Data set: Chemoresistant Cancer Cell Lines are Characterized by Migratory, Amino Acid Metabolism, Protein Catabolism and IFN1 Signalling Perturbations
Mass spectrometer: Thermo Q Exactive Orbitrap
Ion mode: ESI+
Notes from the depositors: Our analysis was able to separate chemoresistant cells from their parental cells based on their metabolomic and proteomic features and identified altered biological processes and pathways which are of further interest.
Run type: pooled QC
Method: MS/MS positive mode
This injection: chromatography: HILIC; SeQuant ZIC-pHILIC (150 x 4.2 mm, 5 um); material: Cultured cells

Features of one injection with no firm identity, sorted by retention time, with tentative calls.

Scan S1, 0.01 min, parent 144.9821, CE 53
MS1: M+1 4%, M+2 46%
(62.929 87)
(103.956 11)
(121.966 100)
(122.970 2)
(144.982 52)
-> Reads as inorganic or metal-containing ion.

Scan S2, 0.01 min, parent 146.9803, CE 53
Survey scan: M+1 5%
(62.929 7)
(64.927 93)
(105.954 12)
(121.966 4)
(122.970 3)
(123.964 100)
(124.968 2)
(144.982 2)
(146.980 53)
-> Reads as inorganic or metal-containing ion.

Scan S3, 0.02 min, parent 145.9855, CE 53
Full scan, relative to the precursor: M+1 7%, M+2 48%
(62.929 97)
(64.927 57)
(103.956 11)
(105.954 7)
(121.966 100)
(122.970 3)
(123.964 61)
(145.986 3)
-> Reads as inorganic or metal-containing ion.

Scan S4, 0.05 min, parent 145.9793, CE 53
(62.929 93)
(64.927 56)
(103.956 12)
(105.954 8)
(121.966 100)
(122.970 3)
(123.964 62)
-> Reads as inorganic or metal-containing ion. The spectrum may be mixed.

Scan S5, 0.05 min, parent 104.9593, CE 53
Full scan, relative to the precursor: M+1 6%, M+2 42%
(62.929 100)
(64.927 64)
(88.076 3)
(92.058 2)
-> Reads as inorganic or metal-containing ion.

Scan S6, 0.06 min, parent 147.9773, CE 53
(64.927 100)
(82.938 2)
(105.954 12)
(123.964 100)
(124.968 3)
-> Reads as inorganic or metal-containing ion. The spectrum may be mixed.

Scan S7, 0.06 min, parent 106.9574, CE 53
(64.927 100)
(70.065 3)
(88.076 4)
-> Reads as inorganic or metal-containing ion.

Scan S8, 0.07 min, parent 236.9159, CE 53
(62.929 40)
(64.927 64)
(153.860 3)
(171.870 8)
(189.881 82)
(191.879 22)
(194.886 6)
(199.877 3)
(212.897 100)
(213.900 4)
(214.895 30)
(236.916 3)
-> Reads as inorganic or metal-containing ion.

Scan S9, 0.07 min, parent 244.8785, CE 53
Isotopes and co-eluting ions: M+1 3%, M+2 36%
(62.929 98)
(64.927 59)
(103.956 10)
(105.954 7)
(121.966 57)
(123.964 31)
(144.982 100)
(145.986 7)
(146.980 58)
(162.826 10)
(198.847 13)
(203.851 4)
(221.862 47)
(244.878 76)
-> Reads as inorganic or metal-containing ion.

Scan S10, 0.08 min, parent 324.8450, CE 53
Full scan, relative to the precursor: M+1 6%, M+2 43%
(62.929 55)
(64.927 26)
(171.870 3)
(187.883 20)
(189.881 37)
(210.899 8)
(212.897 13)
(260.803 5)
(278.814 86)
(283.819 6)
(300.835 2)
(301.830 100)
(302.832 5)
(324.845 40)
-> Reads as inorganic or metal-containing ion.

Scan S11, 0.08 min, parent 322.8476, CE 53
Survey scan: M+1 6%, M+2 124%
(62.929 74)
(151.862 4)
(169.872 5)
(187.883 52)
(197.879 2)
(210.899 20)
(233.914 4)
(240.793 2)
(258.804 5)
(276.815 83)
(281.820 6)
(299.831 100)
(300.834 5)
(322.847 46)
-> Reads as inorganic or metal-containing ion.

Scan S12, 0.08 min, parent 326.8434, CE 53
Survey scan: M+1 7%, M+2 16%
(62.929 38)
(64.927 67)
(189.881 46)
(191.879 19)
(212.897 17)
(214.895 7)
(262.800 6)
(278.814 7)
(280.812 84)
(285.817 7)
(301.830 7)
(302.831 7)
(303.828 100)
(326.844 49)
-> Reads as inorganic or metal-containing ion.

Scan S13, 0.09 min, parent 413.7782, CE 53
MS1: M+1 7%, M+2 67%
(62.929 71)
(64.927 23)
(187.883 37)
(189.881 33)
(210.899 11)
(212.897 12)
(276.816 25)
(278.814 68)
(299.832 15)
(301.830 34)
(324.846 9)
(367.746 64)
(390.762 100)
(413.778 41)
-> Reads as inorganic or metal-containing ion.

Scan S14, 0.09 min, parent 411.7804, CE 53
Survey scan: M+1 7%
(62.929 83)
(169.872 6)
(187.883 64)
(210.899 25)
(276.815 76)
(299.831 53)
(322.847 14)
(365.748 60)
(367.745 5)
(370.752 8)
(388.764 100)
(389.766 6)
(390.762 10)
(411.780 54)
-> Reads as inorganic or metal-containing ion.

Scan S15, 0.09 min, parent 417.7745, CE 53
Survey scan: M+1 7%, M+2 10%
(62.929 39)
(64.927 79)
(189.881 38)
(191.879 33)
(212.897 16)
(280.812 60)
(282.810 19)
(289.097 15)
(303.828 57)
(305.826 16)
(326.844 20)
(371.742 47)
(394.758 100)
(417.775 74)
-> Reads as inorganic or metal-containing ion.

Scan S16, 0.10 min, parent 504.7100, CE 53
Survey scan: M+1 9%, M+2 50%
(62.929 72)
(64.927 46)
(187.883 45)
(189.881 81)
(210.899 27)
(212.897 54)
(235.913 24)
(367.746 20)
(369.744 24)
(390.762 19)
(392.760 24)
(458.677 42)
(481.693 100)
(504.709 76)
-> Reads as inorganic or metal-containing ion.

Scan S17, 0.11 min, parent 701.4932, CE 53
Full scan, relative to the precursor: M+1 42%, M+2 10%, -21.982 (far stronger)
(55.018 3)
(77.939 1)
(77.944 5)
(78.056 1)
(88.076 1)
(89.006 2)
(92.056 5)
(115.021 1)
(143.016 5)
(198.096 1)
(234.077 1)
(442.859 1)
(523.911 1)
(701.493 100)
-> Best ion formula, uncertain: C36H66N6NaO6+. This ion alone may not settle the call.

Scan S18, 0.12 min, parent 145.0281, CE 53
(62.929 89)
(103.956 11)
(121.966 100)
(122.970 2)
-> Reads as inorganic or metal-containing ion. The spectrum may be mixed.

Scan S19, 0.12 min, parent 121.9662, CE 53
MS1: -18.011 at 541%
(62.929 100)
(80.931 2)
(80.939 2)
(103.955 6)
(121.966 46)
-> Reads as inorganic or metal-containing ion.

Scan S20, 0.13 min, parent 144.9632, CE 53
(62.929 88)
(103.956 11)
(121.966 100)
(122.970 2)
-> Reads as inorganic or metal-containing ion. The spectrum may be mixed.

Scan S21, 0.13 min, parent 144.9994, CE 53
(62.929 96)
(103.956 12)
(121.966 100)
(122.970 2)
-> Reads as inorganic or metal-containing ion. The spectrum may be mixed.

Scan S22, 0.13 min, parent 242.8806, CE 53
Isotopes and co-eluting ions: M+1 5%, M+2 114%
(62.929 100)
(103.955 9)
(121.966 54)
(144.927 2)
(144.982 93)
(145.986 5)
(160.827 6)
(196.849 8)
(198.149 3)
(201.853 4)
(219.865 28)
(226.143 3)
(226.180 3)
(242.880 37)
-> Reads as inorganic or metal-containing ion.

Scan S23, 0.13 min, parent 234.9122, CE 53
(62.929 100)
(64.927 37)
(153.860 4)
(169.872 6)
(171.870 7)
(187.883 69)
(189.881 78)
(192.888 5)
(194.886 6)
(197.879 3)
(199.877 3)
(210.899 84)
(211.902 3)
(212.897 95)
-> Reads as inorganic or metal-containing ion. The spectrum may be mixed.

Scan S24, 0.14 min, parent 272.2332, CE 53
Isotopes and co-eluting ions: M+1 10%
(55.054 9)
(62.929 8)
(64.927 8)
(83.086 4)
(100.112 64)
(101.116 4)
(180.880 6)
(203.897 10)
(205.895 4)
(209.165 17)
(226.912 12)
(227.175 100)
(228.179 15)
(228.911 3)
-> Formula candidates: C14H30N3O2+ 0.47. Losses from the precursor: C2H7N to 227.175. Low-mass fragments fit 100.112 C6H14N+, 55.054 C4H7+.

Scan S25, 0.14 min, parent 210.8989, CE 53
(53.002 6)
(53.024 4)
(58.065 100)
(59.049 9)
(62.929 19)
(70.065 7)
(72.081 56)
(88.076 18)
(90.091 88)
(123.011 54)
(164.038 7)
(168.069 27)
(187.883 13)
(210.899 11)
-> Unassigned.

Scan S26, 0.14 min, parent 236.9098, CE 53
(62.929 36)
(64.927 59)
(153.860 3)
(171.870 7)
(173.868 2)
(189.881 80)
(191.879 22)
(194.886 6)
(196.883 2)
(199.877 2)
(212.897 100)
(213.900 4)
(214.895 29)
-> Reads as inorganic or metal-containing ion. The spectrum may be mixed.

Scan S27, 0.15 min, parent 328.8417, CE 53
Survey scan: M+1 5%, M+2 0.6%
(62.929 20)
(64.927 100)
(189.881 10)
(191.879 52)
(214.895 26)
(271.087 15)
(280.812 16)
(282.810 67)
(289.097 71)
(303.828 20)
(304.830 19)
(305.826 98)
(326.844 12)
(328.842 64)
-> Reads as inorganic or metal-containing ion.

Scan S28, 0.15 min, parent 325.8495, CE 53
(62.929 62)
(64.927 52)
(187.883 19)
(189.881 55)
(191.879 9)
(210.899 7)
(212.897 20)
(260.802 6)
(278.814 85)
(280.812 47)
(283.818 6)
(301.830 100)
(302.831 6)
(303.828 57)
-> Reads as inorganic or metal-containing ion.

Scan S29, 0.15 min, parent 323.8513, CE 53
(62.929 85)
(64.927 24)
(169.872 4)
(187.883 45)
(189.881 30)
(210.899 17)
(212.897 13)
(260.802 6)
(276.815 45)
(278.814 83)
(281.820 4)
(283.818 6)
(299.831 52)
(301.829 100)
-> Reads as inorganic or metal-containing ion.
